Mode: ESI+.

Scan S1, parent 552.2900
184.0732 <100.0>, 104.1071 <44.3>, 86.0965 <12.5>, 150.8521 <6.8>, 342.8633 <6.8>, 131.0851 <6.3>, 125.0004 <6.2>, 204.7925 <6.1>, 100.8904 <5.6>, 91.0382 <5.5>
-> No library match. Formula: undetermined. Fragments with one fitting formula: 131.0851 C10H11+, 104.1071 C5H14NO+, 86.0965 C5H12N+. Commonly read as 104.1071 (choline), though other structures fit. Elutes at 234 s.

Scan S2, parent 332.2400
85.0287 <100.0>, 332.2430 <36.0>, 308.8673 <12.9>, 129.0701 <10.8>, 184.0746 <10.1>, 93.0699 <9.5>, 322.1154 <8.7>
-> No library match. Formula: undetermined. Fragments with one fitting formula: 129.0701 C10H9+, 93.0699 C7H9+, 85.0287 C4H5O2+. Elutes at 235 s.

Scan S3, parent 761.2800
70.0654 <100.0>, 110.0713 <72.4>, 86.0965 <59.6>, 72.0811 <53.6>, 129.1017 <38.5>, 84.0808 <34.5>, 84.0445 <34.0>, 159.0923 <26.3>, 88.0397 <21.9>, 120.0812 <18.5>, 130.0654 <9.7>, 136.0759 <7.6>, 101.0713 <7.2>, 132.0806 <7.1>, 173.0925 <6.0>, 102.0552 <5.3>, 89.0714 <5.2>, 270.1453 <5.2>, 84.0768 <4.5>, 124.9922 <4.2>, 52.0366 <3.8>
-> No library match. Formula: undetermined. Fragments with one fitting formula: 173.0925 C7H13N2O3+, 136.0759 C8H10NO+, 132.0806 C9H10N+, 130.0654 C9H8N+, 120.0812 C8H10N+, 110.0713 C5H8N3+, 102.0552 C4H8NO2+, 101.0713 C4H9N2O+, 89.0714 C3H9N2O+, 88.0397 C3H6NO2+, 86.0965 C5H12N+, 84.0808 C5H10N+, 84.0445 C4H6NO+, 72.0811 C4H10N+, 70.0654 C4H8N+. Commonly read as 120.0812 (phenylalanine immonium), 110.0713 (histidine immonium), 86.0965 (leucine or isoleucine immonium), though other structures fit. Elutes at 235 s.

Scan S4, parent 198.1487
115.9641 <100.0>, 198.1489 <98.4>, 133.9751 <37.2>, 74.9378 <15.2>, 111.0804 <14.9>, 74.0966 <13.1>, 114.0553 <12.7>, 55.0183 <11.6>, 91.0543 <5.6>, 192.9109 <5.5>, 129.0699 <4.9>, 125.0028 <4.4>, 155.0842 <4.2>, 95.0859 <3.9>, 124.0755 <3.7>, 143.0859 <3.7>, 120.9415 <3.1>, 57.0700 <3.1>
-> Composition C11H20NO2+; not identified further. A better scan would help confirm this. Some main peaks are unassigned, so the spectrum may be mixed. Elutes at 235 s.

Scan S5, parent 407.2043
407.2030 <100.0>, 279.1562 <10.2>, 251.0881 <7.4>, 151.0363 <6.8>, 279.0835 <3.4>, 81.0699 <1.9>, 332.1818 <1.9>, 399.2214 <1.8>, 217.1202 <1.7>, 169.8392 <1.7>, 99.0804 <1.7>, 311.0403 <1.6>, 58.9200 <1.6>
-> Ion formula probably C20H32NaO7+. Elutes at 237 s.
Annotated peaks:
- 81.0699 C6H9+
- 99.0804 C6H11O+
- 151.0363 C6H8NaO3+
- 217.1202 C12H18NaO2+
- 251.0881 C11H16NaO5+
- 279.0835 C12H16NaO6+
- 279.1562 C14H24NaO4+
- 407.2030 C20H32NaO7+ (precursor)

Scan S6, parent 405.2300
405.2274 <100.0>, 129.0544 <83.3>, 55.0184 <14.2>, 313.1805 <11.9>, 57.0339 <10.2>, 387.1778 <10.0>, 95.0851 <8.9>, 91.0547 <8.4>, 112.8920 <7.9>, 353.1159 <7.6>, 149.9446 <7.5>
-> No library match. Formula: undetermined. Fragments with one fitting formula: 129.0544 C6H9O3+, 95.0851 C7H11+, 91.0547 C7H7+, 57.0339 C3H5O+, 55.0184 C3H3O+. Elutes at 245 s.

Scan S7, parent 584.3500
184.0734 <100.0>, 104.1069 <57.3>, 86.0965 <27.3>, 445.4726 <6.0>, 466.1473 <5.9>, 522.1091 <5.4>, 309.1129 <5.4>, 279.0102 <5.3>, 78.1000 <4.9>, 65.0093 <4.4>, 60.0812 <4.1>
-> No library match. Formula: undetermined. Fragments with one fitting formula: 104.1069 C5H14NO+, 86.0965 C5H12N+. Commonly read as 104.1069 (choline), though other structures fit. Elutes at 246 s.

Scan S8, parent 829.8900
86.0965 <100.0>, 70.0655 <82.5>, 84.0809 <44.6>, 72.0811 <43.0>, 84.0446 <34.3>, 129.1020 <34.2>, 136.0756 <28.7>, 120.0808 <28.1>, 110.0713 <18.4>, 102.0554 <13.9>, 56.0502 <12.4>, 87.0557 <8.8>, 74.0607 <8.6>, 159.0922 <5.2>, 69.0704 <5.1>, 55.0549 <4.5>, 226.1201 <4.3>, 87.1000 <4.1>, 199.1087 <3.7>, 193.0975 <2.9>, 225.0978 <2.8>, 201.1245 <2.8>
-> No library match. Formula: undetermined. Fragments with one fitting formula: 159.0922 C10H11N2+, 136.0756 C8H10NO+, 129.1020 C6H13N2O+, 120.0808 C8H10N+, 110.0713 C5H8N3+, 102.0554 C4H8NO2+, 87.0557 C3H7N2O+, 86.0965 C5H12N+, 84.0809 C5H10N+, 84.0446 C4H6NO+, 72.0811 C4H10N+, 70.0655 C4H8N+, 69.0704 C5H9+. Commonly read as 136.0756 (tyrosine immonium), 120.0808 (phenylalanine immonium), 110.0713 (histidine immonium), though other structures fit. Elutes at 267 s.

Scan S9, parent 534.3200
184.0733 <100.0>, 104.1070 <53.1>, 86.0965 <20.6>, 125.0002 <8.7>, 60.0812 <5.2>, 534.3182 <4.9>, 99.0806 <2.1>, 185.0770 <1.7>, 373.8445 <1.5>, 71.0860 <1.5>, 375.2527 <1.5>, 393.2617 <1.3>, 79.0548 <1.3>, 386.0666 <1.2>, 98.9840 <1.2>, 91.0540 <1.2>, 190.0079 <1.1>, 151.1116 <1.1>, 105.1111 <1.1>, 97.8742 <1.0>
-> Probably PC 18:2, C26H48NO8P, as [M+H]+. Elutes at 269 s.
Annotated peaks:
- 60.0812 C3H10N+
- 86.0965 C5H12N+
- 104.1070 C5H14NO+
- 125.0002 C2H6O4P+
- 184.0733 C5H15NO4P+
- 534.3182 C26H49NO8P+ (precursor)

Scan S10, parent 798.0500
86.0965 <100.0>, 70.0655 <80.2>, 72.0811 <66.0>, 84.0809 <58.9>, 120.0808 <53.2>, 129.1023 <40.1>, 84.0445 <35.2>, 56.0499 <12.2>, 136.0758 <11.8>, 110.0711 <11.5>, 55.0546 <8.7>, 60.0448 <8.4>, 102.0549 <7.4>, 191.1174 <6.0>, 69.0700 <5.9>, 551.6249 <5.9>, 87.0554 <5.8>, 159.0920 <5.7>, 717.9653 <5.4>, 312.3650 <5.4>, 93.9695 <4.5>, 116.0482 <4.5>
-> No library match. Formula: undetermined. Fragments with one fitting formula: 159.0920 C10H11N2+, 136.0758 C8H10NO+, 129.1023 C6H13N2O+, 120.0808 C8H10N+, 110.0711 C5H8N3+, 102.0549 C4H8NO2+, 87.0554 C3H7N2O+, 86.0965 C5H12N+, 84.0809 C5H10N+, 84.0445 C4H6NO+, 72.0811 C4H10N+, 70.0655 C4H8N+, 69.0700 C5H9+, 60.0448 C2H6NO+, 56.0499 C3H6N+, 55.0546 C4H7+. Commonly read as 120.0808 (phenylalanine immonium), 86.0965 (leucine or isoleucine immonium), 84.0809 (lysine or pipecolate immonium), though other structures fit. Elutes at 285 s.

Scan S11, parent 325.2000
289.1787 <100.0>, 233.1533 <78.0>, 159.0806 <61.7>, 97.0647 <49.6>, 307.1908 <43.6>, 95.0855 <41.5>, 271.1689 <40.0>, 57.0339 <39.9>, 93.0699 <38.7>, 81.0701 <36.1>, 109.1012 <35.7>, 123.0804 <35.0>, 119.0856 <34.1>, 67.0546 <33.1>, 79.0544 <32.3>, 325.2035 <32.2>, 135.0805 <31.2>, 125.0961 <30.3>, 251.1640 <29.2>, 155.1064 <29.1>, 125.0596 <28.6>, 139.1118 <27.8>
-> Composition C18H29O5+; not identified further. This ion alone may not settle the call. Elutes at 293 s.
Annotated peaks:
- 57.0339 C3H5O+
- 67.0546 C5H7+
- 79.0544 C6H7+
- 81.0701 C6H9+
- 93.0699 C7H9+
- 95.0855 C7H11+
- 97.0647 C6H9O+
- 109.1012 C8H13+
- 119.0856 C9H11+
- 123.0804 C8H11O+
- 125.0596 C7H9O2+
- 125.0961 C8H13O+
- 135.0805 C9H11O+
- 139.1118 C9H15O+
- 155.1064 C9H15O2+
- 159.0806 C11H11O+
- 233.1533 C15H21O2+
- 251.1640 C15H23O3+
- 271.1689 C18H23O2+
- 307.1908 C18H27O4+
- 325.2035 C18H29O5+ (precursor)

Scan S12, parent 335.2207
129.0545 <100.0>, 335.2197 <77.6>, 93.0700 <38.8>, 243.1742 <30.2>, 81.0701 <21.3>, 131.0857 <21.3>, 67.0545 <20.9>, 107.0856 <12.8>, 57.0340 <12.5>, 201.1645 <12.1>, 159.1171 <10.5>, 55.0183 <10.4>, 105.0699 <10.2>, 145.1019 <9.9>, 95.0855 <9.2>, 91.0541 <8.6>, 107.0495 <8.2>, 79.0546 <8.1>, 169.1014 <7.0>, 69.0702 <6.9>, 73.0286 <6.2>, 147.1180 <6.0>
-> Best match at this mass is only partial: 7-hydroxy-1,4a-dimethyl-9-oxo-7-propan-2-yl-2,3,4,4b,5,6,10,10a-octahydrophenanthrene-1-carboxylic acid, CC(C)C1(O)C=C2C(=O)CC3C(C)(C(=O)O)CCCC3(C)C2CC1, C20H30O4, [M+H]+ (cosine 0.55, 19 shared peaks). Candidate ion formulas, none certain: C20H31O4+ 0.38. Fragments with one fitting formula: 159.1171 C12H15+, 131.0857 C10H11+, 129.0545 C6H9O3+, 107.0856 C8H11+, 107.0495 C7H7O+, 105.0699 C8H9+, 95.0855 C7H11+, 93.0700 C7H9+, 91.0541 C7H7+, 81.0701 C6H9+, 79.0546 C6H7+, 73.0286 C3H5O2+, 69.0702 C5H9+, 67.0545 C5H7+, 57.0340 C3H5O+, 55.0183 C3H3O+. Elutes at 296 s.

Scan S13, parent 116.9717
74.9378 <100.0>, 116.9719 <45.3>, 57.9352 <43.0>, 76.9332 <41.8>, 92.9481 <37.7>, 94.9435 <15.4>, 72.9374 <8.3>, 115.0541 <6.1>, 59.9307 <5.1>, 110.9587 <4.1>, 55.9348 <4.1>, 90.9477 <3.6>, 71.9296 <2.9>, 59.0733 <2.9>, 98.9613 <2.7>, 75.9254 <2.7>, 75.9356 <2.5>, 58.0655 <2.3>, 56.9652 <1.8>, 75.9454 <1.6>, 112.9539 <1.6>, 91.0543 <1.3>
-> Reads as inorganic or metal-containing ion. Elutes at 301 s.

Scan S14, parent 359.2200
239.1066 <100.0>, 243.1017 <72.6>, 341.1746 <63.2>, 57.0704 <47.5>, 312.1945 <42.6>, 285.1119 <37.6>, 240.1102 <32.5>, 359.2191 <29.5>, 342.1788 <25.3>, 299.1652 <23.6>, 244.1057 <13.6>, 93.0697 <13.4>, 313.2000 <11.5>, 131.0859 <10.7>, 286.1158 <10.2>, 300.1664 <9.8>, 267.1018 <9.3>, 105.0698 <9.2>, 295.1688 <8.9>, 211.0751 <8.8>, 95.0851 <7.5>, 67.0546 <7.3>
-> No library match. Formula: undetermined. Fragments with one fitting formula: 131.0859 C10H11+, 105.0698 C8H9+, 95.0851 C7H11+, 93.0697 C7H9+, 67.0546 C5H7+, 57.0704 C4H9+. Elutes at 301 s.

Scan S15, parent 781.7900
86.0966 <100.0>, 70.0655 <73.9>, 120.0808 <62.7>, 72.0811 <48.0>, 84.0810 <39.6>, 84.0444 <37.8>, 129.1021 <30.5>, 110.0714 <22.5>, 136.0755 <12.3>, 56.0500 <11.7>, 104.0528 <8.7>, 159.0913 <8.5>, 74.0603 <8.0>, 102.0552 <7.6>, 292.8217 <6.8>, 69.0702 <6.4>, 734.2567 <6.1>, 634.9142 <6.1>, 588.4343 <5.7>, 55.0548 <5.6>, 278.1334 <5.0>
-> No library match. Formula: undetermined. Fragments with one fitting formula: 159.0913 C10H11N2+, 136.0755 C8H10NO+, 129.1021 C6H13N2O+, 120.0808 C8H10N+, 110.0714 C5H8N3+, 102.0552 C4H8NO2+, 86.0966 C5H12N+, 84.0810 C5H10N+, 84.0444 C4H6NO+, 74.0603 C3H8NO+, 72.0811 C4H10N+, 70.0655 C4H8N+, 69.0702 C5H9+, 55.0548 C4H7+. Commonly read as 120.0808 (phenylalanine immonium), 110.0714 (histidine immonium), 86.0966 (leucine or isoleucine immonium), though other structures fit. Elutes at 307 s.

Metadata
Organism or sample type: Mus musculus
MS platform: Q Exactive
Study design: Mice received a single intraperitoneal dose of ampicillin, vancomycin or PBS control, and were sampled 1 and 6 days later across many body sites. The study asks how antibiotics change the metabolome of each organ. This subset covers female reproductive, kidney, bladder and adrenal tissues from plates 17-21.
Material: kidney
Sex: female
Method: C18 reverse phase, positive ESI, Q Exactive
Extract: methanol-water (1:1)
Data set: ABX 3D Mouse Plates 17-21
